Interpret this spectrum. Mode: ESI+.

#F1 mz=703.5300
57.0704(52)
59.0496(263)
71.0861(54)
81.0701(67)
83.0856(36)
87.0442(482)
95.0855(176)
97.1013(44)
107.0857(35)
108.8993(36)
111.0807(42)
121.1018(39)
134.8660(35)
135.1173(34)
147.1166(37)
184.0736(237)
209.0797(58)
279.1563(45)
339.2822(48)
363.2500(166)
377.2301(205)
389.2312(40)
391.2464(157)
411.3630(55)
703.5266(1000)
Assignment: By mass alone: 111.0807 C7H11O+, 97.1013 C7H13+, 95.0855 C7H11+, 87.0442 C4H7O2+, 81.0701 C6H9+, 71.0861 C5H11+, 59.0496 C3H7O+, 57.0704 C4H9+. No formula scored well. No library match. Retention 448 s.

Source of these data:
Source: Homo sapiens
Mass spectrometer: Q Exactive
Preparation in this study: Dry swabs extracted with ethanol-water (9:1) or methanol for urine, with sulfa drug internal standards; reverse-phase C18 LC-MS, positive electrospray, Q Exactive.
Sample: extract: ethanol-water (9:1); material: oral cavity; clinical group: healthy; method: C18 positive ESI, Q Exactive
Data set: Amerindians UrbanizationGradient
